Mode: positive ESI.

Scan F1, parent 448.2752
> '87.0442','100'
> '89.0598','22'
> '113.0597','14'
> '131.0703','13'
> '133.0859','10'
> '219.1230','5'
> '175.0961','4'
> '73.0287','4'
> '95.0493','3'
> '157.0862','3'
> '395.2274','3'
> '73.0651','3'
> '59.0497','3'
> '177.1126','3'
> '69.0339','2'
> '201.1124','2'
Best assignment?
Ion formula probably C18H42NO11+. RT = 140 s.
Assigned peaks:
219.1230 C10H19O5+
133.0859 C6H13O3+
131.0703 C6H11O3+
113.0597 C6H9O2+
89.0598 C4H9O2+
87.0442 C4H7O2+

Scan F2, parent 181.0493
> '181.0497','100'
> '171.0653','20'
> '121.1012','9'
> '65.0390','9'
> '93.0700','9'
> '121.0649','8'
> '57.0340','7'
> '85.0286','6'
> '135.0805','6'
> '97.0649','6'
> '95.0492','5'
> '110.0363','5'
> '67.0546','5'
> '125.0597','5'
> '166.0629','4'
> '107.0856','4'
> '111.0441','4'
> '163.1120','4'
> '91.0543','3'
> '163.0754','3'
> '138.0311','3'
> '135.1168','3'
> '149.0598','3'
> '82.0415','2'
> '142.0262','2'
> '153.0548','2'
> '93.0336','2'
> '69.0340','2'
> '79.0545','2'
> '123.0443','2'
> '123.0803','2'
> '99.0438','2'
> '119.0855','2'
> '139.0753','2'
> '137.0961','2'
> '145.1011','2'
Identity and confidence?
[M+H-H2O]+ of C9H10O5; best candidate, uncertain: Syringic acid, COc1cc(C(=O)O)cc(OC)c1O. RT = 142 s.
Candidates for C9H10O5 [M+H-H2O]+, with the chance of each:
Syringic acid, COc1cc(C(=O)O)cc(OC)c1O, p=0.55
3-Hydroxy-4,5-dimethoxybenzoic acid, COc1cc(C(=O)O)cc(O)c1OC, p=0.05
something else, p=0.40
Assigned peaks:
181.0497 precursor
153.0548 C8H9O3+
142.0262 C6H6O4+•
138.0311 C7H6O3+•
125.0597 C7H9O2+
123.0443 C7H7O2+
111.0441 C6H7O2+
110.0363 C6H6O2+•
99.0438 C5H7O2+
97.0649 C6H9O+
95.0492 C6H7O+
93.0700 C7H9+
93.0336 C6H5O+
91.0543 C7H7+
85.0286 C4H5O2+
79.0545 C6H7+
69.0340 C4H5O+
67.0546 C5H7+
65.0390 C5H5+
57.0340 C3H5O+

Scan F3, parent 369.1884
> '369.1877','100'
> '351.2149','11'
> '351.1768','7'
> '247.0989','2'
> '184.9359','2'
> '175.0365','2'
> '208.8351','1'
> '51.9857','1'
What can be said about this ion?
Ion formula probably C17H30NaO7+. This scan alone may not settle the call. RT = 143 s

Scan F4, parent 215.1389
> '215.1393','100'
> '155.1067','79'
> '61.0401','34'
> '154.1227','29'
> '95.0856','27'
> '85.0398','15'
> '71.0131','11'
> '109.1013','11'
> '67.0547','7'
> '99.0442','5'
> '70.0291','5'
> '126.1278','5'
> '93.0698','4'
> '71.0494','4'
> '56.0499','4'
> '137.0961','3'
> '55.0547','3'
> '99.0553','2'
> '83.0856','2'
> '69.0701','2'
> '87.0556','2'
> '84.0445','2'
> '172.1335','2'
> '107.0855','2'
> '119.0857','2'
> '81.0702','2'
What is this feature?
[M+H]+ of C10H18N2O3; best candidate, uncertain: Dethiobiotin, CC1NC(=O)NC1CCCCCC(=O)O. RT = 144 s.
Candidates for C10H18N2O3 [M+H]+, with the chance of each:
Dethiobiotin, CC1NC(=O)NC1CCCCCC(=O)O, p=0.59
something else, p=0.41
Assigned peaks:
215.1393 precursor
155.1067 C9H15O2+
154.1227 C9H16NO+
137.0961 C9H13O+
126.1278 C8H16N+
109.1013 C8H13+
99.0442 C5H7O2+
95.0856 C7H11+
93.0698 C7H9+
85.0398 C3H5N2O+
71.0494 C4H7O+
71.0131 C3H3O2+
70.0291 C3H4NO+
67.0547 C5H7+
56.0499 C3H6N+

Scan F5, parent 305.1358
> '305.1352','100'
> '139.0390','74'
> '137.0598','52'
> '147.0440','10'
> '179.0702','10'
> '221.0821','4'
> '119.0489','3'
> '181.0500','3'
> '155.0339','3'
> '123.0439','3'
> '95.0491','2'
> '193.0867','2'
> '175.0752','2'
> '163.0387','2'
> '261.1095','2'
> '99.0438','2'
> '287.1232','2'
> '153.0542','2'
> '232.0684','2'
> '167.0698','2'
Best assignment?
C15H22NaO5+; most likely C15H22O5 as [M+Na]+. No structure assigned. RT = 144 s.
Assigned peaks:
305.1352 precursor
181.0500 C9H9O4+
179.0702 C10H11O3+
155.0339 C7H7O4+
147.0440 C9H7O2+
139.0390 C7H7O3+
137.0598 C8H9O2+
119.0489 C8H7O+

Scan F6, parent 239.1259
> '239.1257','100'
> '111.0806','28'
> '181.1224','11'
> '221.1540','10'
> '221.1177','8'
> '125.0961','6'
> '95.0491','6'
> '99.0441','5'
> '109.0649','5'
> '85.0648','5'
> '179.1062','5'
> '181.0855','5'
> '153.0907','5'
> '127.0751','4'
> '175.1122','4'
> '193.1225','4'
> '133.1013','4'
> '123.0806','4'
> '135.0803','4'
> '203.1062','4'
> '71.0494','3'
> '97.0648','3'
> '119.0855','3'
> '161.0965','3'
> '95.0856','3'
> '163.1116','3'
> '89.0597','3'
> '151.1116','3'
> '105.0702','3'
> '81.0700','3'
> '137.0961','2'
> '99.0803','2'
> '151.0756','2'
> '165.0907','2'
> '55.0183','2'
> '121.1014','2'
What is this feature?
Ion formula probably C11H20NaO4+. This spectrum alone may not be enough to confirm it. RT = 144 s.
Assigned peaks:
239.1257 precursor
181.1224 C11H17O2+
179.1062 C11H15O2+
165.0907 C10H13O2+
163.1116 C11H15O+
161.0965 C11H13O+
153.0907 C9H13O2+
151.1116 C10H15O+
151.0756 C9H11O2+
137.0961 C9H13O+
135.0803 C9H11O+
133.1013 C10H13+
127.0751 C7H11O2+
125.0961 C8H13O+
123.0806 C8H11O+
121.1014 C9H13+
119.0855 C9H11+
111.0806 C7H11O+
109.0649 C7H9O+
105.0702 C8H9+
99.0803 C6H11O+
99.0441 C5H7O2+
97.0648 C6H9O+
95.0856 C7H11+
95.0491 C6H7O+
89.0597 C4H9O2+
85.0648 C5H9O+
81.0700 C6H9+
71.0494 C4H7O+
55.0183 C3H3O+

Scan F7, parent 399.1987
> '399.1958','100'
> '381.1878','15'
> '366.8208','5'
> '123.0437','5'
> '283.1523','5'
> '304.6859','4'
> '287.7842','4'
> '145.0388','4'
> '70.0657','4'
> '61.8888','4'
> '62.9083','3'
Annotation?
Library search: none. Formula: undetermined. Precursor loses H2O to 381.1878. Small ions: 123.0437 C7H7O2+. RT = 145 s

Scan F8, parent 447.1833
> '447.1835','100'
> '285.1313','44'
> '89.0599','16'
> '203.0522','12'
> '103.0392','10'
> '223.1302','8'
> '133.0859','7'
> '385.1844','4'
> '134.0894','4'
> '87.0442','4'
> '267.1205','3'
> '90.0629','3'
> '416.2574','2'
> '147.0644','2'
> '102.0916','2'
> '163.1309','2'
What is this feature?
C18H32NaO11+; most likely C18H32O11 as [M+Na]+. No structure assigned. RT = 146 s.
Assigned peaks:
447.1835 precursor
385.1844 C17H30NaO8+
285.1313 C12H22NaO6+
267.1205 C12H20NaO5+
223.1302 C11H20NaO3+
203.0522 C6H12NaO6+
147.0644 C6H11O4+
133.0859 C6H13O3+
103.0392 C4H7O3+
89.0599 C4H9O2+
87.0442 C4H7O2+

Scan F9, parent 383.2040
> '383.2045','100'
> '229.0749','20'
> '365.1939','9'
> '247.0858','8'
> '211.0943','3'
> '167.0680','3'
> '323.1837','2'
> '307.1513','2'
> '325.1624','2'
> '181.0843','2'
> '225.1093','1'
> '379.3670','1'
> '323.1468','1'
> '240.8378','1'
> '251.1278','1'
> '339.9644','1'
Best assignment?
Ion formula probably C18H32NaO7+. This scan alone may not settle the call. RT = 146 s

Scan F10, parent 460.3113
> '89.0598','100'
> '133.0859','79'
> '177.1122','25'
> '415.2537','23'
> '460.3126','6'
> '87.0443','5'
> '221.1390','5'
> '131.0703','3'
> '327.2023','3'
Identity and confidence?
[M+NH4]+ of C20H42O10; best candidate, uncertain: PEG-10EO, CCOCCOCCOCCOCCOCCOCCOCCOCCOCCO. Class: Organooxygen compounds. RT = 147 s.
Candidates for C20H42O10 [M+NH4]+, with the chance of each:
PEG-10EO, CCOCCOCCOCCOCCOCCOCCOCCOCCOCCO, p=0.55
something else, p=0.45
Assigned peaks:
460.3126 precursor
415.2537 C18H39O10+
221.1390 C10H21O5+
177.1122 C8H17O4+
133.0859 C6H13O3+
89.0598 C4H9O2+
87.0443 C4H7O2+

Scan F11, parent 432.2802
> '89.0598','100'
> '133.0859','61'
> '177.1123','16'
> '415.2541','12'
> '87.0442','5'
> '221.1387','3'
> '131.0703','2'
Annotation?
Likely Nonaethylene glycol, OCCOCCOCCOCCOCCOCCOCCOCCOCCO (C18H38O10, [M+NH4]+). Class: Organooxygen compounds. RT = 147 s.
Candidates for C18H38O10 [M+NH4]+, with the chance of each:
Nonaethylene glycol, OCCOCCOCCOCCOCCOCCOCCOCCOCCO, p=0.88
something else, p=0.12
Assigned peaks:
415.2541 C18H39O10+
177.1123 C8H17O4+
133.0859 C6H13O3+
89.0598 C4H9O2+
87.0442 C4H7O2+

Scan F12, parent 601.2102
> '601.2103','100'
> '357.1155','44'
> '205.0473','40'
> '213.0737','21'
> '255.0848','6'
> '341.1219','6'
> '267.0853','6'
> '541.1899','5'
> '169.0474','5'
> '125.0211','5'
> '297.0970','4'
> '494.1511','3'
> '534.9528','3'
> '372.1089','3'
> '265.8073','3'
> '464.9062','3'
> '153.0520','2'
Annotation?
Ion formula probably C25H38NaO15+. RT = 147 s.
Assigned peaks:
601.2103 precursor
541.1899 C23H34NaO13+
357.1155 C14H22NaO9+
341.1219 C14H22NaO8+
297.0970 C14H17O7+
255.0848 C10H16NaO6+
213.0737 C8H14NaO5+
205.0473 C9H10NaO4+
169.0474 C6H10NaO4+
153.0520 C6H10NaO3+
125.0211 C4H6NaO3+

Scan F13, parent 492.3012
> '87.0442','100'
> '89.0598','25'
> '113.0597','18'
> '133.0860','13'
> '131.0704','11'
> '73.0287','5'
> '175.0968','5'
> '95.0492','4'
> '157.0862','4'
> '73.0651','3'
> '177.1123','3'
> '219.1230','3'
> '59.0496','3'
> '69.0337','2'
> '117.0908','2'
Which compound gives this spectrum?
[M+NH4]+ of C20H42O12; a weak lead is OCCOCCOCCOCCOCCOOCCOCCOCCOCCOCCO or something close to it. RT = 148 s.
Candidates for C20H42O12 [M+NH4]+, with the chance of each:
OCCOCCOCCOCCOCCOOCCOCCOCCOCCOCCO, p=0.20
something else, p=0.80
Assigned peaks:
175.0968 C8H15O4+
133.0860 C6H13O3+
131.0704 C6H11O3+
113.0597 C6H9O2+
89.0598 C4H9O2+
87.0442 C4H7O2+
73.0287 C3H5O2+

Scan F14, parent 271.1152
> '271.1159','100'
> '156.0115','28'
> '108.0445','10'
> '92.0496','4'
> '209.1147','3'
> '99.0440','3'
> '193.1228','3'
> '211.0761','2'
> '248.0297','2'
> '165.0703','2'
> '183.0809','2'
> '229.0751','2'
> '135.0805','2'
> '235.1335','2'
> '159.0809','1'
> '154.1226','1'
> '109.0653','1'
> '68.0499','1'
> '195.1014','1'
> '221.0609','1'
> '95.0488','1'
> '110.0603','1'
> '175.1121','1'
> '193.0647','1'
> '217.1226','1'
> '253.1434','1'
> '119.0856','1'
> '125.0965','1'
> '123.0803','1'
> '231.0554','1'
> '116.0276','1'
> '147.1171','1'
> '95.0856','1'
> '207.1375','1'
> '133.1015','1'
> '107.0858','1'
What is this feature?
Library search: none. Formula: undetermined. Small ions: 165.0703 C13H9+, 135.0805 C9H11O+, 108.0445 C6H6NO+, 99.0440 C5H7O2+, 92.0496 C6H6N+. RT = 148 s

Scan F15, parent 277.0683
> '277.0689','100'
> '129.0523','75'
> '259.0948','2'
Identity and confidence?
[M+Na]+ of C12H14O6; best candidate, uncertain: 2-[2-(2-hydroxyethoxy)ethoxycarbonyl]benzoic acid, O=C(O)c1ccccc1C(=O)OCCOCCO. Class: Benzene and substituted derivatives. RT = 149 s.
Candidates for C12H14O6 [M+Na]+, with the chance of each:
2-[2-(2-hydroxyethoxy)ethoxycarbonyl]benzoic acid, O=C(O)c1ccccc1C(=O)OCCOCCO, p=0.56
something else, p=0.44
Assigned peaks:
277.0689 precursor
129.0523 C4H10NaO3+

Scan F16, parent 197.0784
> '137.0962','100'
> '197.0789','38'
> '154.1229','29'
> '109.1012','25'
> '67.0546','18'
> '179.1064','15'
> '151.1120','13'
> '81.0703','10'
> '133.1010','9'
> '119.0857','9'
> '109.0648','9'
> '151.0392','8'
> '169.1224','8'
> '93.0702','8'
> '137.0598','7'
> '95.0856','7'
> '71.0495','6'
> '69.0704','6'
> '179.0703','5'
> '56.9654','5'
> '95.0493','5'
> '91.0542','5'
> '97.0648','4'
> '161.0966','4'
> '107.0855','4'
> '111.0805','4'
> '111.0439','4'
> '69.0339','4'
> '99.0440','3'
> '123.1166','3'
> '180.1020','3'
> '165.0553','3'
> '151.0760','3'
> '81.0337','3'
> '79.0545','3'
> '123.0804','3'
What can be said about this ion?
Ion formula probably C8H14NaO4+. Some main peaks are unassigned, so the spectrum may be mixed. RT = 149 s

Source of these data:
Sample origin: Homo sapiens
MS platform: Q Exactive
Material: skin swab
Time: day 13
Treatment: bacteriophage therapy with antibiotics
Extract: ethanol-water (1:1)
Method: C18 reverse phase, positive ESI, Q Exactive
Clinical group: Staphylococcus aureus device infection
Dataset: Bacteriophage
